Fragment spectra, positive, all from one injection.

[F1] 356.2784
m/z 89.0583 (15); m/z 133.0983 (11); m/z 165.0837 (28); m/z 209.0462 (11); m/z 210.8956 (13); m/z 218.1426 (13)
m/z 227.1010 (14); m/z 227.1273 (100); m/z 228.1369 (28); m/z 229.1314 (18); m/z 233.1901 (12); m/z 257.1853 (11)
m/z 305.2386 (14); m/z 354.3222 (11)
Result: Best ion formula, uncertain: C20H38NO4+. It comes off at 7.5 min.

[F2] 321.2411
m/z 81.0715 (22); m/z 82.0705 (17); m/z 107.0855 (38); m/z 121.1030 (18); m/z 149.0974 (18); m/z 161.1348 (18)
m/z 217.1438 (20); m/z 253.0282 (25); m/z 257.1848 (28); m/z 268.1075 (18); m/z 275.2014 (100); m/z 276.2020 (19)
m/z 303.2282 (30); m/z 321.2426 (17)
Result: Ion formula C20H33O3+; adduct and structure open. Some main peaks are unassigned, so the spectrum may be mixed. It comes off at 7.7 min.

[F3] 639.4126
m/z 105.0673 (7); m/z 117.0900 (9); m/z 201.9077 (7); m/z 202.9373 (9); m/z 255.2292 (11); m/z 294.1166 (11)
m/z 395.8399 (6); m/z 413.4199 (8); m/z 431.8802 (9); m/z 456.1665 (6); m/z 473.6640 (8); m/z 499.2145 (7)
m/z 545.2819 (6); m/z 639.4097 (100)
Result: Best ion formula, uncertain: C33H60NaO10+. This scan alone may not settle the call. It comes off at 8.2 min.

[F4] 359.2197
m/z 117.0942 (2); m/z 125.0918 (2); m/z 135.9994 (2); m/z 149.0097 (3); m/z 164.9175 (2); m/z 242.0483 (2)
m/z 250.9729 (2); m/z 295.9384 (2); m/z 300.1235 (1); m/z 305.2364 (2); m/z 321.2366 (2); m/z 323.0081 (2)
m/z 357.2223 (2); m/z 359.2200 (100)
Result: Best ion formula, uncertain: C20H32NaO4+. This scan alone may not settle the call. It comes off at 7.2 min.

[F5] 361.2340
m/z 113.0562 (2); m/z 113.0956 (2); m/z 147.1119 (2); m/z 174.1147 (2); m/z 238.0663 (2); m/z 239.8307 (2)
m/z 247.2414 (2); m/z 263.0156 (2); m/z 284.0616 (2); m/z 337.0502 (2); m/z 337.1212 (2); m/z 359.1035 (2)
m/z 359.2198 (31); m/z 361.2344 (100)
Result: Best ion formula, uncertain: C20H34NaO4+. It comes off at 7.2 min.

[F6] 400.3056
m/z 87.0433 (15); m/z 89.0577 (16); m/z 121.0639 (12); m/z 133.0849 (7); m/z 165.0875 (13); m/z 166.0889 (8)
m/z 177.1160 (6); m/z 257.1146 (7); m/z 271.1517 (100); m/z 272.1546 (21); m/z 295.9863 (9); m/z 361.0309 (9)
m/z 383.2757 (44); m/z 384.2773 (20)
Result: Tentatively Triton X-45(n=4), CC(C)(C)CC(C)(C)c1ccc(OCCOCCOCCOCCO)cc1 (C22H38O5, [M+NH4]+). Likely class: Benzene and substituted derivatives. This scan alone may not settle the call. It comes off at 7.5 min.
Peak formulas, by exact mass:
- 383.2757 C22H39O5+ (NH3 lost)
- 271.1517 C14H23O5+ (C8H19N lost)
- 121.0639 C8H9O+
- 87.0433 C4H7O2+
Chance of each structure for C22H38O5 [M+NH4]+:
- Triton X-45(n=4), CC(C)(C)CC(C)(C)c1ccc(OCCOCCOCCOCCO)cc1: 0.52
- other: 0.48

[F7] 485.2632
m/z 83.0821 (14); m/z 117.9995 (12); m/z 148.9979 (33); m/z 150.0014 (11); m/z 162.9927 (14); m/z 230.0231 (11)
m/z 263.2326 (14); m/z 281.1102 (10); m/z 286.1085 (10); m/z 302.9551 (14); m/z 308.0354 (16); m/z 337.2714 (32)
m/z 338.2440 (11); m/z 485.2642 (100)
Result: Tentatively CCCCCC=CCC=CCCCCCCCC(=O)OCC(O)COP(=O)(O)OCC or a related isomer (C23H43O7P, [M+Na]+). This scan alone may not settle the call. It comes off at 8.0 min.
Peak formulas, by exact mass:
- 485.2642 precursor
- 281.1102 C9H23NaO6P+
- 263.2326 C16H32NaO+
- 148.9979 C2H7NaO4P+
Chance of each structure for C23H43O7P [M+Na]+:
- CCCCCC=CCC=CCCCCCCCC(=O)OCC(O)COP(=O)(O)OCC: 0.65
- other: 0.35

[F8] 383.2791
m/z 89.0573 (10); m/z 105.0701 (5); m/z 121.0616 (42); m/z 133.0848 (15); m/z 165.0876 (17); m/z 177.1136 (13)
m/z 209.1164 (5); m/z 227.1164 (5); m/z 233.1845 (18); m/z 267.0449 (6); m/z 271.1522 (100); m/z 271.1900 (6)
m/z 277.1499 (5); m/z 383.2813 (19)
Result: Ion C22H39O5+, likely [M+H]+ of C22H38O5; structure open. It comes off at 7.5 min.
Peak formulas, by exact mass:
- 383.2813 precursor
- 271.1900 C15H27O4+ (C7H12O lost)
- 271.1522 C14H23O5+ (C8H16 lost)
- 209.1164 C12H17O3+ (C10H22O2 lost)
- 105.0701 C8H9+

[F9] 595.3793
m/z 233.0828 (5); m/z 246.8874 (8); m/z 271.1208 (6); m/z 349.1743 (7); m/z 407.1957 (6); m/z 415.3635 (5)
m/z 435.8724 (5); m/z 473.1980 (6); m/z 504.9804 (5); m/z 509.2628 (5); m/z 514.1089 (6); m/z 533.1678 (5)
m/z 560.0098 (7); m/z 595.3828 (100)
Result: Ion formula C31H56NaO9+; adduct and structure open. Another ion of the same compound would help confirm this. It comes off at 8.2 min.

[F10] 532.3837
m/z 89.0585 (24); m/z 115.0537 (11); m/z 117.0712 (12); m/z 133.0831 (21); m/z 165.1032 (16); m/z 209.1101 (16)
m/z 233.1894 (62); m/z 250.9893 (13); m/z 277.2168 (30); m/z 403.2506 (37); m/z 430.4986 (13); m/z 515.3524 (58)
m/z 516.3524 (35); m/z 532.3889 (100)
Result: Not annotated. It comes off at 7.6 min.

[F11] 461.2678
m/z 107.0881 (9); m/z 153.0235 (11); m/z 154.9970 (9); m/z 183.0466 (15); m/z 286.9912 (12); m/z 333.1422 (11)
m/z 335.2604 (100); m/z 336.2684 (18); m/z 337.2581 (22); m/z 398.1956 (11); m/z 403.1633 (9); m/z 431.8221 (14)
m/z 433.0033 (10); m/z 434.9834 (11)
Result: Best ion formula, uncertain: C23H42O7P+. This scan alone may not settle the call. It comes off at 7.4 min.

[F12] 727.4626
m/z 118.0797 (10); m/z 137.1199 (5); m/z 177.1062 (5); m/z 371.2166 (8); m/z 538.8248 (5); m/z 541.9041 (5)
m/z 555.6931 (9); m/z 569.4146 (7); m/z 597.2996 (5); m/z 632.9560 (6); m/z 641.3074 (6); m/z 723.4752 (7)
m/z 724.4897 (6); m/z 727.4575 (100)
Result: Best ion formula, uncertain: C39H67O12+. This scan alone may not settle the call. It comes off at 8.1 min.

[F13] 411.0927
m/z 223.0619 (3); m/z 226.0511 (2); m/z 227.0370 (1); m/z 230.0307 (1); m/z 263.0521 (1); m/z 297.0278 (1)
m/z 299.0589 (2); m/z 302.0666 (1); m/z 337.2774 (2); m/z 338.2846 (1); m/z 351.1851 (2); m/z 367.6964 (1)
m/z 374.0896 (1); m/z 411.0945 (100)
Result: Best ion formula, uncertain: C22H16N2NaO5+. This scan alone may not settle the call. It comes off at 8.0 min.

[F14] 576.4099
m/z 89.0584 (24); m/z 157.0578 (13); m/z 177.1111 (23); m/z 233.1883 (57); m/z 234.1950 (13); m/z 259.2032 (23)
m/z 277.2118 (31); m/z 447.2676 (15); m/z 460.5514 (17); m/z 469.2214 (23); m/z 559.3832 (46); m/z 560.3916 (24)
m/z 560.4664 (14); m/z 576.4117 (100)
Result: Best ion formula, uncertain: C30H58NO9+. It comes off at 7.6 min.

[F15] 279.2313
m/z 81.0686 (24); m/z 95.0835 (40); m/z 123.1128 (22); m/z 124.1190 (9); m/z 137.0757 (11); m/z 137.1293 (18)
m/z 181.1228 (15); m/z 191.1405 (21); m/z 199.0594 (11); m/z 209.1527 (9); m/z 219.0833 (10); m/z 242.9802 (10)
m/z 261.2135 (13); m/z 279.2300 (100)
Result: Best ion formula, uncertain: C18H31O2+. Some main peaks are unassigned, so the spectrum may be mixed. It comes off at 7.3 min.

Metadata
Species: Citrus sinensis
Instrument: maXis 4G
Preparation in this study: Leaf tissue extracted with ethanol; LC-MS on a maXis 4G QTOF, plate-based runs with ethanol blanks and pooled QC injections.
This injection: extract: ethanol; material: leaf; strain: Valencia orange
Study: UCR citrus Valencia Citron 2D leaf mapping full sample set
